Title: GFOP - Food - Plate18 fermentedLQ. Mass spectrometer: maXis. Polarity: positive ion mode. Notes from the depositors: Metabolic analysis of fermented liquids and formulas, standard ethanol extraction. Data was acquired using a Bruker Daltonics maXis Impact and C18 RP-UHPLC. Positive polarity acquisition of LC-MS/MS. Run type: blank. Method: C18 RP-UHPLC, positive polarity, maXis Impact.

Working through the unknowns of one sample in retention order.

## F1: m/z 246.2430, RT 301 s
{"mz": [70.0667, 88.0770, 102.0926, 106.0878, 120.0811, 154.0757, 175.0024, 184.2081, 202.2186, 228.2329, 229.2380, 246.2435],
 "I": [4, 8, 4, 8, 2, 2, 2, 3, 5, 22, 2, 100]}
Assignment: Mass differences fit H2O to 228.2329. The ion is C14H32NO2+. A better scan would help confirm this.

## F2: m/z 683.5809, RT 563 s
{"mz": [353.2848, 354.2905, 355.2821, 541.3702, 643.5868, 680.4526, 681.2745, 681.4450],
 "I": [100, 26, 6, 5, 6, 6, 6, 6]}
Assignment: Candidate ion formulas, none certain: C41H79O7+ (67% of fragment height).

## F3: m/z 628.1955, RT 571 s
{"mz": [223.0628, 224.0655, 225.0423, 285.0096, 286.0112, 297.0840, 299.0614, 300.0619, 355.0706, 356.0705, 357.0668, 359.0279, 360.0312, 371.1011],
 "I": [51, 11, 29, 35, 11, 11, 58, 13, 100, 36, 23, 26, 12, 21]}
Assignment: Reads as siloxane background ion. Confidence 0.95.

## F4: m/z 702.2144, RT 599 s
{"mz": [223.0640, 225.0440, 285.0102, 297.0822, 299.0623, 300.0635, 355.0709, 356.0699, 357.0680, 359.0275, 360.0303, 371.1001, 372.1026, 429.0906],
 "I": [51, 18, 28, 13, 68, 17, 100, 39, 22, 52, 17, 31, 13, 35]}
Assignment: Reads as siloxane background ion. Confidence 0.95.

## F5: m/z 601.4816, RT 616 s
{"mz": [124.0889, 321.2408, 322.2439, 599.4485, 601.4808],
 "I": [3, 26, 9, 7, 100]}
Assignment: Likely formula C36H66O5 ([M+Na]+, ion C36H66NaO5+). Confidence 0.73.
Candidates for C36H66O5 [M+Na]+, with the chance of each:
CCCCCCC(O)CC=CCCCCCCCC(=O)OC(=O)CCCCCCCC=CCC(O)CCCCCC (0.07)
12-[(12R)-12-hydroxyoctadec-9-enoyl]oxyoctadec-2-enoic acid, CCCCCCC(O)CC=CCCCCCCCC(=O)OC(CCCCCC)CCCCCCCCC=CC(=O)O (0.06)
not listed (0.87)

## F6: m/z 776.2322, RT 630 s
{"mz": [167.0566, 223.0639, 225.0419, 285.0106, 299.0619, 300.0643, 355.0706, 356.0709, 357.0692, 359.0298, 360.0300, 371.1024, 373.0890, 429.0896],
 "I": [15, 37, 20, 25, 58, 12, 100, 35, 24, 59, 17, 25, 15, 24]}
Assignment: Reads as siloxane background ion. Confidence 0.95.

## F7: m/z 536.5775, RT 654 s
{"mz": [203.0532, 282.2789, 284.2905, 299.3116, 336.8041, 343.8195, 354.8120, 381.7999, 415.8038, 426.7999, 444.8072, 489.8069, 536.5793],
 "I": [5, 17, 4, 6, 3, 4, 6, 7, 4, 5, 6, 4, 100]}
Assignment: Ion formula probably C36H74NO+.

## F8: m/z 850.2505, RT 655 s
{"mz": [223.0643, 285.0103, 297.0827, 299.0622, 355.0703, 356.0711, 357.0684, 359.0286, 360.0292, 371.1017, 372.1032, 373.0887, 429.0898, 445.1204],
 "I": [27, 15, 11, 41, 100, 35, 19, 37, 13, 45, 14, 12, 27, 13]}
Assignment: Reads as siloxane background ion. Confidence 0.95.

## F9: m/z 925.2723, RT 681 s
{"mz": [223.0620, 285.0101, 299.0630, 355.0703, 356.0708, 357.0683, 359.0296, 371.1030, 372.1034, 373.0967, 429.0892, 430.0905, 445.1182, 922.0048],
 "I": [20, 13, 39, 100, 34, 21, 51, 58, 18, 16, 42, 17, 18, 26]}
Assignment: Reads as siloxane background ion. Confidence 0.95.

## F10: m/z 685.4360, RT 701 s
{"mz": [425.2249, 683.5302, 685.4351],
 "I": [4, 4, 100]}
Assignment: [M+Na]+ of C42H63O4P, probably Tris(2,4-di-tert-butylphenyl)phosphate, CC(C)(C)c1ccc(OP(=O)(Oc2ccc(C(C)(C)C)cc2C(C)(C)C)Oc2ccc(C(C)(C)C)cc2C(C)(C)C)c(C(C)(C)C)c1. Class: Organic phosphoric acids and derivatives. Another ion of the same compound would help confirm this. Confidence 0.78.

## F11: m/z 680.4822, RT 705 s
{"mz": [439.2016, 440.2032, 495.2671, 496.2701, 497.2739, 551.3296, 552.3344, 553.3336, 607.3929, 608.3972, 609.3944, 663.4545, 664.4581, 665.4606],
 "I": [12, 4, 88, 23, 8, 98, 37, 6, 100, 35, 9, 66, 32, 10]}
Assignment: Mass differences fit NH3 to 663.4545. Assigned ions: 663.4545 C42H64O4P+, 607.3929 C38H56O4P+, 551.3296 C34H48O4P+, 495.2671 C30H40O4P+. [M+NH4]+ of C42H63O4P, probably Tris(2,4-di-tert-butylphenyl)phosphate, CC(C)(C)c1ccc(OP(=O)(Oc2ccc(C(C)(C)C)cc2C(C)(C)C)Oc2ccc(C(C)(C)C)cc2C(C)(C)C)c(C(C)(C)C)c1. Class: Organic phosphoric acids and derivatives. Confidence 0.80.
Candidates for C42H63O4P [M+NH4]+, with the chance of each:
Tris(2,4-di-tert-butylphenyl)phosphate, CC(C)(C)c1ccc(OP(=O)(Oc2ccc(C(C)(C)C)cc2C(C)(C)C)Oc2ccc(C(C)(C)C)cc2C(C)(C)C)c(C(C)(C)C)c1 (0.80)
not listed (0.20)

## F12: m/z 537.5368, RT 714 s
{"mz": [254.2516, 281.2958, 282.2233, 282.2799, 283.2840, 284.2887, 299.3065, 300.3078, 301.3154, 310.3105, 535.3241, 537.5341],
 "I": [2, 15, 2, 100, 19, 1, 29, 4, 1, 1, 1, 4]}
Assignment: Assigned ions: 299.3065 C18H39N2O+, 282.2799 C18H36NO+. Tentatively N-[2-(hexadecanoylamino)ethyl]hexadecanamide, CCCCCCCCCCCCCCCC(=O)NCCNC(=O)CCCCCCCCCCCCCCC or a related isomer (C34H68N2O2, [M+H]+). Class: Fatty Acyls. Confidence 0.68.
Candidates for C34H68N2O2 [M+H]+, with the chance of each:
N-[2-(hexadecanoylamino)ethyl]hexadecanamide, CCCCCCCCCCCCCCCC(=O)NCCNC(=O)CCCCCCCCCCCCCCC (0.68)
not listed (0.32)

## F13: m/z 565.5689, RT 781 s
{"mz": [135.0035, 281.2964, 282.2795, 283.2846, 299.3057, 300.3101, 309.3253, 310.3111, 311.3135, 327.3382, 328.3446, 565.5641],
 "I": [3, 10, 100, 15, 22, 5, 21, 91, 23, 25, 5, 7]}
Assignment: Main product ions: 327.3382 C20H43N2O+, 310.3111 C20H40NO+, 299.3057 C18H39N2O+, 282.2795 C18H36NO+. [M+H]+ of C36H72N2O2; probably N-[2-(hexadecanoylamino)ethyl]octadecanamide, CCCCCCCCCCCCCCCCCC(=O)NCCNC(=O)CCCCCCCCCCCCCCC or a near isomer. Class: Fatty Acyls. Confidence 0.73.
Candidates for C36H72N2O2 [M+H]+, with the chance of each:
N-[2-(hexadecanoylamino)ethyl]octadecanamide, CCCCCCCCCCCCCCCCCC(=O)NCCNC(=O)CCCCCCCCCCCCCCC (0.73)
not listed (0.27)

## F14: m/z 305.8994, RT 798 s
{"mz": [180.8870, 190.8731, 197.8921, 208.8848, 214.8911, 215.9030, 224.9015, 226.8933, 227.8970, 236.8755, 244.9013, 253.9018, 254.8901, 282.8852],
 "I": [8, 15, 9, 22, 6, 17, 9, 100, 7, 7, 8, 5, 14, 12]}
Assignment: Reads as inorganic or metal-containing ion. Confidence 0.80.

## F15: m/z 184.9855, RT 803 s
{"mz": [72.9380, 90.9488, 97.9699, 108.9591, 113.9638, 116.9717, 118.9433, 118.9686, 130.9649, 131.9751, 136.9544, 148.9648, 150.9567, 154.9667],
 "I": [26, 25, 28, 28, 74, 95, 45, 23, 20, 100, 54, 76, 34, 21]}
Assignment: Mass differences fit 2 H2O to 148.9648.
